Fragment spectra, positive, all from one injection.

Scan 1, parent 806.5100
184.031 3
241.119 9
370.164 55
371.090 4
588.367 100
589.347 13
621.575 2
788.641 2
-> C48H69N3NaO6+; most likely C48H69N3O6 as [M+Na]+. No structure assigned. Likely class: Benzene and substituted derivatives. This scan alone may not settle the call. Eluted at 41.5 min.
Candidates for C48H69N3O6 [M+Na]+, with the chance of each: Irganox 3114, CC(C)(C)c1cc(Cn2c(=O)n(Cc3cc(C(C)(C)C)c(O)c(C(C)(C)C)c3)c(=O)n(Cc3cc(C(C)(C)C)c(O)c(C(C)(C)C)c3)c2=O)cc(C(C)(C)C)c1O: 0.30 | not listed: 0.70
Annotated peaks: 241.119 C11H17N2O4+ | 371.090 C21H16NaO5+ | 588.367 C35H51NNaO5+

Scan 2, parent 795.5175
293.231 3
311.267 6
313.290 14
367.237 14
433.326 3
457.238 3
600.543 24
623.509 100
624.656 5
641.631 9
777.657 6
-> Ion formula probably C44H76O10P+. Eluted at 41.5 min.

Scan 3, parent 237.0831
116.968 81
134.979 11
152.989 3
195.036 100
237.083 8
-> Reads as calcium adduct ion (CaC8H21O3S+). Eluted at 41.7 min.

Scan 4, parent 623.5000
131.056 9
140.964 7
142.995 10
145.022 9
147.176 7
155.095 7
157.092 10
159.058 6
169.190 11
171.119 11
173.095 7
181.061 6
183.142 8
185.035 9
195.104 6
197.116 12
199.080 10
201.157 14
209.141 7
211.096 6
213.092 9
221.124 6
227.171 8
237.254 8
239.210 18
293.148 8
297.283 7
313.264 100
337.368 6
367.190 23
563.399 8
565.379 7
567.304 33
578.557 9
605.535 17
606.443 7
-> Ion formula probably C39H68NaO4+. This ion alone may not settle the call. Much of the strong signal is not assigned to this ion. Eluted at 41.8 min.

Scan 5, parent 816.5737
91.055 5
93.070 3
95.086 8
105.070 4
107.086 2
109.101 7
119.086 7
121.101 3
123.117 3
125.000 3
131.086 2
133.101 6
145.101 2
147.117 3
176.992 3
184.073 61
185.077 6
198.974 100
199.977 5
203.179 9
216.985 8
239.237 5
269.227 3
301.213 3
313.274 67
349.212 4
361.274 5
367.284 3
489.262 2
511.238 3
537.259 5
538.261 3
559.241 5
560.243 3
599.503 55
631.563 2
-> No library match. Formula: undetermined. Fragments with one fitting formula: 133.101 C10H13+, 119.086 C9H11+, 109.101 C8H13+, 95.086 C7H11+. Eluted at 42.0 min.

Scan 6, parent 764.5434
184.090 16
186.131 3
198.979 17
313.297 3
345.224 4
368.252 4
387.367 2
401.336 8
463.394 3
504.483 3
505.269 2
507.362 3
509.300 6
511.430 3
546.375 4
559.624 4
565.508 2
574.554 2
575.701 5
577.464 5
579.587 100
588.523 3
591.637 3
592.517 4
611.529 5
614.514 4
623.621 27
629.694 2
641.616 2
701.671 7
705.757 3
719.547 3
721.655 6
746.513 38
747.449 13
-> Ion formula probably C40H79NO10P+. Likely class: Glycerophospholipids. Eluted at 42.2 min.
Annotated peaks: 198.979 C7H4O5P+ | 592.517 C33H70NO7+ | 746.513 C40H75O10P+•

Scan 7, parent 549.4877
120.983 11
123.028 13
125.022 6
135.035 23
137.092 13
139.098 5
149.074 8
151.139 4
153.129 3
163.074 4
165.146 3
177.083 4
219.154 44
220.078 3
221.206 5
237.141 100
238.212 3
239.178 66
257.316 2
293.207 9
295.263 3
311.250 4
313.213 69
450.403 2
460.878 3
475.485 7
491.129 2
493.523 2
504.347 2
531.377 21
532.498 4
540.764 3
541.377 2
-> Composition C35H65O4+; not identified further. This scan alone may not settle the call. Eluted at 42.2 min.

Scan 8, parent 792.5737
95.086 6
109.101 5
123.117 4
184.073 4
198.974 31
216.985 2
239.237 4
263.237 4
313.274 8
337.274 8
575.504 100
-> Ion formula probably C42H83NO10P+. Eluted at 42.3 min.
Annotated peaks: 95.086 C7H11+ | 109.101 C8H13+ | 239.237 C16H31O+ | 263.237 C18H31O+ | 313.274 C19H37O3+ | 337.274 C21H37O3+ | 575.504 C37H67O4+

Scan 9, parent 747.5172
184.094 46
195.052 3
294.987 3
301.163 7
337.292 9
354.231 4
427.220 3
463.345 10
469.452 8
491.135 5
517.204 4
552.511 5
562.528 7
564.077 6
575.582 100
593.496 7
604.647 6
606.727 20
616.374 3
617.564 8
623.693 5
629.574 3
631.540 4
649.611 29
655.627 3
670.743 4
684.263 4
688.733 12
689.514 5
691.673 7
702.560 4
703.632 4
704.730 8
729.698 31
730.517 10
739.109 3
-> Ion formula probably C40H76O10P+. This scan alone may not settle the call. Eluted at 42.3 min.

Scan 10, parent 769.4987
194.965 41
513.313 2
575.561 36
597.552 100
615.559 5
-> C40H75NaO10P+; most likely C40H75O10P as [M+Na]+. No structure assigned. Likely class: Glycerophospholipids. This scan alone may not settle the call. Eluted at 42.3 min.
Annotated peaks: 615.559 C37H75O6+

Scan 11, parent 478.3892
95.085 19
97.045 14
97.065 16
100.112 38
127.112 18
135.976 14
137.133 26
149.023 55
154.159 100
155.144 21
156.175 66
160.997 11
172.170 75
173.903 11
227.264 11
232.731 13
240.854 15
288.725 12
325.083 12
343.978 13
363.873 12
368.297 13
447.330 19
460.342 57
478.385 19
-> Ion formula probably C29H52NO4+. This scan alone may not settle the call. Eluted at 42.4 min.
Annotated peaks: 95.085 C7H11+ | 97.065 C6H9O+ | 100.112 C6H14N+ | 127.112 C8H15O+ | 137.133 C10H17+ | 149.023 C8H5O3+ | 154.159 C10H20N+ | 155.144 C10H19O+ | 156.175 C10H22N+ | 172.170 C10H22NO+ | 478.385 C29H52NO4+ precursor

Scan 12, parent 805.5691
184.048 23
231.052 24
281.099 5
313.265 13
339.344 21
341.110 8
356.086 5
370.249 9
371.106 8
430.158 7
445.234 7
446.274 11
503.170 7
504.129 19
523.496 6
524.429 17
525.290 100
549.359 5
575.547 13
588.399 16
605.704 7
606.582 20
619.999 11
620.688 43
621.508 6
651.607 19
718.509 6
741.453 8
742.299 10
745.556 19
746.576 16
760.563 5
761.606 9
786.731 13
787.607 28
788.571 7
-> Ion formula probably C42H82N2O10P+. This scan alone may not settle the call. Eluted at 42.5 min.

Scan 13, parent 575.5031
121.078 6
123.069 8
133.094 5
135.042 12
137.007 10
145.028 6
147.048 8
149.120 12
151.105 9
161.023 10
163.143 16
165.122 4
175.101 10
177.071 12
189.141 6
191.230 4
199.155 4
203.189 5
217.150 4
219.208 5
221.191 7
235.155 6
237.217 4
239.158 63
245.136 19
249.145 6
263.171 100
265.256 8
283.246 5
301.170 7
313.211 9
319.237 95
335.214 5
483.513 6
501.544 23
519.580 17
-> Composition C37H67O4+; not identified further. This scan alone may not settle the call. Eluted at 42.6 min.

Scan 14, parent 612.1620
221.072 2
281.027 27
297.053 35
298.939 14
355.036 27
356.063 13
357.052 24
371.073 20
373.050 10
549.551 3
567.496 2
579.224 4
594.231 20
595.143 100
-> Reads as siloxane background ion. This scan alone may not settle the call. Eluted at 42.7 min.

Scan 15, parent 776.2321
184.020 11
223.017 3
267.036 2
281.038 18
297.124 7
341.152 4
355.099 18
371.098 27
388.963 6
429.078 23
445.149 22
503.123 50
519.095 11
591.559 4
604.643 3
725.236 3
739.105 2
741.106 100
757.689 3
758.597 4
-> Reads as siloxane background ion. This scan alone may not settle the call. Eluted at 42.7 min.

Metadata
Organism: Mus musculus
Mass spectrometer: LTQ Orbitrap Velos
Preparation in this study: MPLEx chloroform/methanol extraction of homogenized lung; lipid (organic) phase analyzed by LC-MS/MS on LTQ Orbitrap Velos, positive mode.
Time: 1 days
Method: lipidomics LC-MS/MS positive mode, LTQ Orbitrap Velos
Material: lung
Dataset: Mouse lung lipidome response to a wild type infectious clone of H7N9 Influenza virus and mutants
Keywords: omics, lipidomics, H7N9
MassIVE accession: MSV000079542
